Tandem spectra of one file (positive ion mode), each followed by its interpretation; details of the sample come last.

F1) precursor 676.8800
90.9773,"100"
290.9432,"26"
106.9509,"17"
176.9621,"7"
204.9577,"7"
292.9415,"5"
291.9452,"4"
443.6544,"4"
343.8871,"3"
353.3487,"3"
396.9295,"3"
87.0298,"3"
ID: Reads as inorganic or metal-containing ion. RT = 168 s

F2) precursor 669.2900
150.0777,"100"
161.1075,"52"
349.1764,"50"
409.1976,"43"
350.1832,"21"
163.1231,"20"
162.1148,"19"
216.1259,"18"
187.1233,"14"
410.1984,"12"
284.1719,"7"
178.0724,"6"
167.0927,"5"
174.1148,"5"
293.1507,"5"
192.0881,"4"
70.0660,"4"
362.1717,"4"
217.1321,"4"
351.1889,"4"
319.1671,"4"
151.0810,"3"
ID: By mass alone: 163.1231 C10H15N2+, 161.1075 C10H13N2+. RT = 576 s

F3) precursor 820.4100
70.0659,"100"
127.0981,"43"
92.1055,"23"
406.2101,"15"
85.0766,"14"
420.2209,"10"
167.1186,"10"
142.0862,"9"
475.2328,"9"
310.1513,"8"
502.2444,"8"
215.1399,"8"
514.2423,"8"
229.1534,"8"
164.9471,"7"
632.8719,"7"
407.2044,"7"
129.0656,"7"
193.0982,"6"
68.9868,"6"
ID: By mass alone: 167.1186 C9H15N2O+, 127.0981 C5H11N4+, 85.0766 C4H9N2+, 70.0659 C4H8N+. RT = 581 s

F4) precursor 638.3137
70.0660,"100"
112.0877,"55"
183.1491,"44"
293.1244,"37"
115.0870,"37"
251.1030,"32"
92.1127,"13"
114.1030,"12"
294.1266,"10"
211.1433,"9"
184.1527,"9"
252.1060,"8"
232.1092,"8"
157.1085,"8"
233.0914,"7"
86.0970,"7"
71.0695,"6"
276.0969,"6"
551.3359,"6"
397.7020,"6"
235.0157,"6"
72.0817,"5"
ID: By mass alone: 157.1085 C6H13N4O+, 115.0870 C5H11N2O+, 114.1030 C5H12N3+, 86.0970 C5H12N+, 72.0817 C4H10N+, 70.0660 C4H8N+. RT = 582 s

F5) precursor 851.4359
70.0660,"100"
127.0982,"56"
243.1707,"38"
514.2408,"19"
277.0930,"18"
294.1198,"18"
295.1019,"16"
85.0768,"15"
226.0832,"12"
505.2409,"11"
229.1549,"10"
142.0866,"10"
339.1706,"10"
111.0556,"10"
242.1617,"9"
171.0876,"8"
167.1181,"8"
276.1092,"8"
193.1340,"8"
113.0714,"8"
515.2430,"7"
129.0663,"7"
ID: By mass alone: 171.0876 C6H11N4O2+, 142.0866 C7H12NO2+, 129.0663 C5H9N2O2+, 127.0982 C5H11N4+, 113.0714 C5H9N2O+, 111.0556 C5H7N2O+, 85.0768 C4H9N2+, 70.0660 C4H8N+. RT = 584 s

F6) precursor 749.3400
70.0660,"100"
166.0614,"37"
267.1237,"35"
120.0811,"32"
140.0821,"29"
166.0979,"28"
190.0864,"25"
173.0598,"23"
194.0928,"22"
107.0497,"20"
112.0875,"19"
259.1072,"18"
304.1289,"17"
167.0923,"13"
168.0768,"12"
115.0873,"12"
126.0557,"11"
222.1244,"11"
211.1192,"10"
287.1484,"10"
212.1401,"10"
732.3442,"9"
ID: Formula candidates: C40H53N4O6S2+ 0.32. By mass alone: 168.0768 C7H10N3O2+, 166.0979 C8H12N3O+, 140.0821 C6H10N3O+, 126.0557 C6H8NO2+, 120.0811 C8H10N+, 115.0873 C5H11N2O+, 112.0875 C5H10N3+, 107.0497 C7H7O+, 70.0660 C4H8N+. RT = 584 s

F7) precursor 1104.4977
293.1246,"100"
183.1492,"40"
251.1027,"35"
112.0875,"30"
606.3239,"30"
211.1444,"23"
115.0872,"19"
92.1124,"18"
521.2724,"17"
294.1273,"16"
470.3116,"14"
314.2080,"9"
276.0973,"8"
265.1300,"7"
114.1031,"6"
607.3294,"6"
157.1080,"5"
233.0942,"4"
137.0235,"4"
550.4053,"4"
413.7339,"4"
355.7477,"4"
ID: By mass alone: 115.0872 C5H11N2O+, 114.1031 C5H12N3+, 112.0875 C5H10N3+. RT = 594 s

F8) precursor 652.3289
70.0660,"100" (C4H8N+)
293.1246,"59"
183.1496,"55" (C10H19N2O+)
251.1028,"43" (C12H15N2O4+)
112.0873,"38" (C5H10N3+)
115.0869,"30" (C5H11N2O+)
114.1033,"20" (C5H12N3+)
211.1453,"17" (C11H19N2O2+)
137.0238,"15" (C7H5O3+)
157.1089,"15" (C6H13N4O+)
342.2040,"11"
154.0500,"11" (C7H8NO3+)
233.0923,"8" (C12H13N2O3+)
294.1282,"8"
265.1296,"8"
86.0970,"7" (C5H12N+)
184.1524,"5"
95.0612,"5" (C5H7N2+)
130.0975,"5" (C5H12N3O+)
71.0695,"4"
276.0986,"4" (C13H14N3O4+)
232.1084,"4"
ID: Ion formula probably C29H46N7O10+. Another ion of the same compound would help confirm this. RT = 599 s

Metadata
Organism: Theonella swinhoei
Mass spectrometer: Q Exactive
Preparation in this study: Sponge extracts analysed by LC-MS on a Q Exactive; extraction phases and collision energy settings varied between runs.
Data set: Theonella swinhoei (white chemotype)
